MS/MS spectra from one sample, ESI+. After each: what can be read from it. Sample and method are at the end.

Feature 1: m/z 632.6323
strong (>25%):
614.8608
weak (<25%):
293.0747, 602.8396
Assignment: Ion formula C42H82NO2+; adduct and structure open. This scan alone may not settle the call. Much of the strong signal is not assigned to this ion. RT = 65.9 min

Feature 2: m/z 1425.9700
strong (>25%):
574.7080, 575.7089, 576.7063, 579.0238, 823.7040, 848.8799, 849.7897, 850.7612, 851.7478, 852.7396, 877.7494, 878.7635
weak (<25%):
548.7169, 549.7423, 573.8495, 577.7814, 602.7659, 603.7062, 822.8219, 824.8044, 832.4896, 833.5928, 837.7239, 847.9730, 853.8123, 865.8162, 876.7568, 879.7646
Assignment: Ion formula probably C77H144NaO17P2+. This scan alone may not settle the call. Much of the strong signal is not assigned to this ion. RT = 65.6 min

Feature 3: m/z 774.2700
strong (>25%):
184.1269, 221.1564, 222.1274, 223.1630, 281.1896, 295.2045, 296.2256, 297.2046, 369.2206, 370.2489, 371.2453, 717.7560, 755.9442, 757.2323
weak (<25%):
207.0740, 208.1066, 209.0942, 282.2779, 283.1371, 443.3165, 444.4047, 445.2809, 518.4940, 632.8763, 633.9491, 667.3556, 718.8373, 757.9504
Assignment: Reads as siloxane background ion. This scan alone may not settle the call. Estimated probability 0.93. RT = 65.7 min

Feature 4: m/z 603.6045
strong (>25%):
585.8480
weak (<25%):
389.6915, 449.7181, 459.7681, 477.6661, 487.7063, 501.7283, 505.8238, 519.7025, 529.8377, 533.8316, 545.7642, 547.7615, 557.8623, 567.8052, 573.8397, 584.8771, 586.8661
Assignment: Reads as inorganic or metal-containing ion. Estimated probability 0.65. RT = 65.8 min

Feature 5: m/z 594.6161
strong (>25%):
97.1011 [C7H13+], 239.2364 [C16H31O+], 267.2675 [C18H35O+], 270.3148 [C18H40N+], 295.2988 [C20H39O+], 298.3460 [C20H44N+], 323.3301 [C22H43O+], 338.3768 [C23H48N+], 422.4709 [C29H60N+], 576.5959
weak (<25%):
95.0853 [C7H11+], 109.1009 [C8H13+], 111.1166 [C8H15+], 123.1162 [C9H15+], 125.1320 [C9H17+], 242.2837 [C16H36N+], 282.3160 [C19H40N+], 296.3300 [C20H42N+], 298.3122, 310.3095 [C20H40NO+], 311.3132, 324.3615 [C22H46N+], 366.4085 [C25H52N+], 394.4394 [C27H56N+], 450.5022 [C31H64N+], 478.5338 [C33H68N+], 562.5900 [C38H76NO+ (CH4O lost)], 576.6702
Assignment: Ion C39H80NO2+, likely [M+H]+ of C39H79NO2; structure open. This scan alone may not settle the call. Estimated probability 0.79. RT = 66.2 min

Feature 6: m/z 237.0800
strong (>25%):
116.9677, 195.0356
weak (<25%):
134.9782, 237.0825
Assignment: Likely calcium adduct ion: CaC8H21O3S+. Estimated probability 0.93. RT = 65.8 min

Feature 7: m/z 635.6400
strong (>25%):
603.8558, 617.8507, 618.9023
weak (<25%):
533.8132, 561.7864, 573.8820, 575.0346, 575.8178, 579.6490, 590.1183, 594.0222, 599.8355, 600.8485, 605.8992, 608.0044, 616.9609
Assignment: Reads as inorganic or metal-containing ion. Estimated probability 0.65. RT = 65.8 min

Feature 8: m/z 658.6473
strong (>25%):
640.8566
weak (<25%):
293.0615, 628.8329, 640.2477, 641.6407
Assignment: Ion formula C44H84NO2+; adduct and structure open. This scan alone may not settle the call. Much of the strong signal is not assigned to this ion. RT = 65.8 min

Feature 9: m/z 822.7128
strong (>25%):
264.2679 [C18H34N+]
weak (<25%):
252.2678 [C17H34N+], 282.2785 [C18H36NO+], 292.2992 [C20H38N+], 644.6686 [C44H86NO+], 660.6635
Assignment: A weak lead: HexCer 44:1;O2, C50H97NO8, [M+H-H2O]+. Estimated probability 0.51. RT = 65.7 min

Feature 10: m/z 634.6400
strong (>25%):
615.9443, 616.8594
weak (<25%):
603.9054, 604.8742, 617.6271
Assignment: Reads as inorganic or metal-containing ion. Estimated probability 0.80. RT = 66.1 min

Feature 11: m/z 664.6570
strong (>25%):
284.2941 [C18H38NO+], 646.6478 [C43H84NO2+ (H2O lost)]
weak (<25%):
266.2836 [C18H36N+], 302.3046 [C18H40NO2+], 312.3254, 628.6373 [C43H82NO+ (2 H2O lost)]
Assignment: A weak lead: Cer 43:1;O2, C43H85NO3, [M+H]+. Estimated probability 0.60. RT = 65.7 min

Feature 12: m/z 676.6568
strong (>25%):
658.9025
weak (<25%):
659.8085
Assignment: Ion formula probably C44H86NO3+. This scan alone may not settle the call. Much of the strong signal is not assigned to this ion. RT = 66.2 min

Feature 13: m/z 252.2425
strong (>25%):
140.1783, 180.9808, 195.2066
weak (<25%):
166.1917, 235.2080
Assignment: Ion formula C15H30N3+; adduct and structure open. This scan alone may not settle the call. Much of the strong signal is not assigned to this ion. RT = 65.7 min

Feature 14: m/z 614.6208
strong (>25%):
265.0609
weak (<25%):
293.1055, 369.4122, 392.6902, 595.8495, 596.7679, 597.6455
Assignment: Ion formula probably C42H80NO+. Another ion of the same compound would help confirm this. RT = 66.0 min

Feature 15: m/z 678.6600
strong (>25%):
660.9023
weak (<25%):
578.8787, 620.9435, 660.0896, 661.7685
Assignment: Reads as inorganic or metal-containing ion. Estimated probability 0.65. RT = 65.9 min

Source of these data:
Organism: Homo sapiens
Instrument: LTQ Orbitrap Velos
Sample: treatment: icMERS-CoV infection; material: primary human airway epithelial cells; method: lipidomics LC-MS/MS positive mode, HSS T3 column, LTQ Orbitrap Velos; time: 36 h
Dataset: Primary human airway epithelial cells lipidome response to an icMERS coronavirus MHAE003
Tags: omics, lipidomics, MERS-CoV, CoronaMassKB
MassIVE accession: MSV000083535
